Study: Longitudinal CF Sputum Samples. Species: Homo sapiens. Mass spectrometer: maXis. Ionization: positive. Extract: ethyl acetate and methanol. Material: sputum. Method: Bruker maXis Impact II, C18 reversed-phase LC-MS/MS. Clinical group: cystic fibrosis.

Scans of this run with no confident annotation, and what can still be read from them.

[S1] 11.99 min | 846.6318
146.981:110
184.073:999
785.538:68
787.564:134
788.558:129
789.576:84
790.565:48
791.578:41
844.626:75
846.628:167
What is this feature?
Tentatively the lipid PC O-42:7 (C50H88NO7P, [M+H]+). This scan alone may not settle the call. Estimated probability 0.64.
Peak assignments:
  788.558 = C46H79NO7P+ (loss of C4H10)
  789.576 = C47H82O7P+ (loss of C3H7N)

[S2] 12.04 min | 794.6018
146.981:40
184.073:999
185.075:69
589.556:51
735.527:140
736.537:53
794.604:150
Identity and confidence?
Ion C46H85NO7P+, likely [M+H]+ of C46H84NO7P; structure open. This scan alone may not settle the call. Estimated probability 0.83.
Peak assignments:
  735.527 = C43H76O7P+ (loss of C3H9N)

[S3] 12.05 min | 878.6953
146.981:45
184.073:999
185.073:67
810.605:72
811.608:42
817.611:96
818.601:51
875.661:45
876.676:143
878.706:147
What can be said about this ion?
Probably PC O-44:5, C52H96NO7P, as [M+H]+. This scan alone may not settle the call. Estimated probability 0.83.

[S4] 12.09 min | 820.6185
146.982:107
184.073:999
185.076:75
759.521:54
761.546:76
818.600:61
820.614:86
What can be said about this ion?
Tentatively the lipid PC O-40:6 (C48H86NO7P, [M+H]+). This scan alone may not settle the call. Estimated probability 0.69.
Peak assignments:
  761.546 = C45H78O7P+ (loss of C3H9N)
  820.614 = C48H87NO7P+ (precursor)

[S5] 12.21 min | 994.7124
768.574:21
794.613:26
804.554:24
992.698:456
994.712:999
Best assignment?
The ion is C54H101NNaO13+. This ion alone may not settle the call.

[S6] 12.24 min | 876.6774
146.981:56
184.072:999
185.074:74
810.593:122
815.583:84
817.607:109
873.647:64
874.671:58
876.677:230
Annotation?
Best ion formula, uncertain: C50H96NNaO7P+. This scan alone may not settle the call. Estimated probability 0.73.
Peak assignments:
  146.981 = C2H5NaO4P+
  817.607 = C47H87NaO7P+ (loss of C3H9N)

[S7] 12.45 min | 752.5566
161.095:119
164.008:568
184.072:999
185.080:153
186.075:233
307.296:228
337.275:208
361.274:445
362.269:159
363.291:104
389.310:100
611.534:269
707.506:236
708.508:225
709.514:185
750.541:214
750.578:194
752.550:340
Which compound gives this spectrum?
Best ion formula, uncertain: C43H79NO7P+. Estimated probability 0.74.
Peak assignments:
  161.095 = C11H13O+
  185.080 = C9H13O4+
  337.275 = C24H35N+•
  361.274 = C26H35N+•
  363.291 = C26H37N+•
  708.508 = C41H73O7P+•
  709.514 = C41H74O7P+ (loss of C2H5N)
  752.550 = C43H79NO7P+ (precursor)

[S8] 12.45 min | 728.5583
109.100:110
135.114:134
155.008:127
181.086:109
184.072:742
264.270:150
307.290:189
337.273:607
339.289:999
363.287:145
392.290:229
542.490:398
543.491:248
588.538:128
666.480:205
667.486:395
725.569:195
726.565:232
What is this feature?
Tentatively the lipid PE O-36:3 (C41H78NO7P, [M+H]+). Estimated probability 0.56.
Peak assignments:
  109.100 = C8H13+
  181.086 = C10H13O3+
  337.273 = C21H37O3+
  339.289 = C21H39O3+
  392.290 = C20H43NO4P+
  542.490 = C36H64NO2+
  543.491 = C40H63+

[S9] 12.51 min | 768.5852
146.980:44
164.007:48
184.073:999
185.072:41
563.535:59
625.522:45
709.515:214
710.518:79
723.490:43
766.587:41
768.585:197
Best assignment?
Best ion formula, uncertain: C44H83NO7P+. This scan alone may not settle the call. Estimated probability 0.69.
Peak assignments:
  709.515 = C41H74O7P+ (loss of C3H9N)
  768.585 = C44H83NO7P+ (precursor)

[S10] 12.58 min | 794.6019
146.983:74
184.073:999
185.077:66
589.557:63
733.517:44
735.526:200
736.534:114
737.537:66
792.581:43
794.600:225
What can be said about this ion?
Tentatively the lipid PC O-38:5 (C46H84NO7P, [M+H]+). This scan alone may not settle the call. Estimated probability 0.69.

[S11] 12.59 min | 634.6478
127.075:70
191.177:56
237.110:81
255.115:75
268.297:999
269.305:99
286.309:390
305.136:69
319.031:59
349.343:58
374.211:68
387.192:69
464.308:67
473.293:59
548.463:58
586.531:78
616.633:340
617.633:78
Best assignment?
The ion is C42H84NO2+. Some main peaks are unassigned, so the spectrum may be mixed.

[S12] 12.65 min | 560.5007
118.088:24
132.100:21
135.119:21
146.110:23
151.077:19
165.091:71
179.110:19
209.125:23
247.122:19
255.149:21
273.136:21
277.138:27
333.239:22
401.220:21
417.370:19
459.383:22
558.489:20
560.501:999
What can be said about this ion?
The ion is C34H67NNaO3+. This ion alone may not settle the call.

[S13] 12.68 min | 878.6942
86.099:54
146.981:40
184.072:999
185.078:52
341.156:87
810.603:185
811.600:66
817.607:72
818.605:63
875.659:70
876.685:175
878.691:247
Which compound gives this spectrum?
Best ion formula, uncertain: C50H98NNaO7P+. Estimated probability 0.58.
Peak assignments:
  146.981 = C2H5NaO4P+

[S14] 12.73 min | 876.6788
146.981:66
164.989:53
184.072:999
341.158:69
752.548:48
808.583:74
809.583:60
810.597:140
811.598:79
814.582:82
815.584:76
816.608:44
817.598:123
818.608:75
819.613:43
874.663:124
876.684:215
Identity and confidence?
Tentatively the lipid PC O-44:6 (C52H94NO7P, [M+H]+). This scan alone may not settle the call. Estimated probability 0.68.

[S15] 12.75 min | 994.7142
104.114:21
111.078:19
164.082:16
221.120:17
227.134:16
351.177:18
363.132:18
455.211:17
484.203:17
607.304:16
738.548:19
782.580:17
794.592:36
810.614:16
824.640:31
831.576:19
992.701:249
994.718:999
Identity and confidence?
Best ion formula, uncertain: C54H101NNaO13+. This ion alone may not settle the call.

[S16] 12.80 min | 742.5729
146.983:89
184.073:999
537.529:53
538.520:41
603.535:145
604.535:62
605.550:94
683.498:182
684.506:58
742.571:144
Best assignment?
Probably PC O-34:3, C42H80NO7P, as [M+H]+. Estimated probability 0.75.
Peak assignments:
  146.983 = C4H4O4P+
  605.550 = C39H73O4+
  683.498 = C39H72O7P+ (loss of C3H9N)
  742.571 = C42H81NO7P+ (precursor)

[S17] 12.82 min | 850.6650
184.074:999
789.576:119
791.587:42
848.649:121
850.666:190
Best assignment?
Ion C50H93NO7P+, likely [M+H]+ of C50H92NO7P; structure open. Likely class: Glycerophospholipids. This scan alone may not settle the call. Estimated probability 0.91.

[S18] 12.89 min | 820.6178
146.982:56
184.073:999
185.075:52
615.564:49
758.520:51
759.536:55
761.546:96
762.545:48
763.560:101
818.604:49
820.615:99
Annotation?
Ion C48H87NO7P+, likely [M+H]+ of C48H86NO7P; structure open. This scan alone may not settle the call. Estimated probability 0.84.
Peak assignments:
  761.546 = C45H78O7P+ (loss of C3H9N)
  763.560 = C45H80O7P+ (loss of C3H7N)
  820.615 = C48H87NO7P+ (precursor)

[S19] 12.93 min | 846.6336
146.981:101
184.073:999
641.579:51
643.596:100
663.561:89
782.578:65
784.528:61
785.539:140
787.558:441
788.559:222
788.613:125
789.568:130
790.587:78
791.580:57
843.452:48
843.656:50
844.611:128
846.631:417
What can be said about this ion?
Tentatively the lipid PC O-42:7 (C50H88NO7P, [M+H]+). Estimated probability 0.56.
Peak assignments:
  788.559 = C46H79NO7P+ (loss of C4H10)
  846.631 = C50H89NO7P+ (precursor)

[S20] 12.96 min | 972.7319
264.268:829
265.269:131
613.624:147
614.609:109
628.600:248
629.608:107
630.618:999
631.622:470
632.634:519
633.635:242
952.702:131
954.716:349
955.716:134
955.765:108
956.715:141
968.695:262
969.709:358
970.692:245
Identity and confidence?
Ion C54H102NO13+, likely [M+H]+ of C54H101NO13; structure open. This scan alone may not settle the call. Estimated probability 0.81.
Peak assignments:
  264.268 = C18H34N+
  613.624 = C43H81O+
  628.600 = C42H78NO2+
  630.618 = C42H80NO2+
  632.634 = C42H82NO2+
  956.715 = C54H100O13+•

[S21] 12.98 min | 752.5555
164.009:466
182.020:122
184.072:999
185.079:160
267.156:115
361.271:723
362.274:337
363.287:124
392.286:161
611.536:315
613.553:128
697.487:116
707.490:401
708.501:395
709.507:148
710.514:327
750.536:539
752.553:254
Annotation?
Best ion formula, uncertain: C43H79NO7P+.

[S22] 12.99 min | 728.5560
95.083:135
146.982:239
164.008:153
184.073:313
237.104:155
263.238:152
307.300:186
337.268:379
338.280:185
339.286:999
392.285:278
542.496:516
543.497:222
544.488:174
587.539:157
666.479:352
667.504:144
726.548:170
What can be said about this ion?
The ion is C41H79NO7P+. This scan alone may not settle the call.

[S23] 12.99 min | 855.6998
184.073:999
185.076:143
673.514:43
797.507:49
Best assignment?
Tentatively the lipid PC O-42:3 (C50H96NO7P, [M+H]+). The selected precursor is its M+1 isotope peak. Estimated probability 0.69.

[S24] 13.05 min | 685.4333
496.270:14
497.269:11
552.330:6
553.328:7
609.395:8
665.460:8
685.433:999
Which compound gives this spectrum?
Best ion formula, uncertain: C42H63NaO4P+. This ion alone may not settle the call.

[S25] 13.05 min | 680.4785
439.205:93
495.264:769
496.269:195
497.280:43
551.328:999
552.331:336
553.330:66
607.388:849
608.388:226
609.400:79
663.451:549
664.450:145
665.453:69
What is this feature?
Likely Tris(2,4-di-tert-butylphenyl)phosphate, CC(C)(C)c1ccc(OP(=O)(Oc2ccc(C(C)(C)C)cc2C(C)(C)C)Oc2ccc(C(C)(C)C)cc2C(C)(C)C)c(C(C)(C)C)c1 or a close isomer (C42H63O4P, [M+NH4]+). Estimated probability 0.84.
Peak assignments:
  495.264 = C30H40O4P+
  497.280 = C30H42O4P+
  551.328 = C34H48O4P+
  607.388 = C38H56O4P+ (loss of C4H11N)
  663.451 = C42H64O4P+ (loss of NH3)
Chance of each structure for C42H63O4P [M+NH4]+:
  Tris(2,4-di-tert-butylphenyl)phosphate, CC(C)(C)c1ccc(OP(=O)(Oc2ccc(C(C)(C)C)cc2C(C)(C)C)Oc2ccc(C(C)(C)C)cc2C(C)(C)C)c(C(C)(C)C)c1 0.45
  not listed 0.55
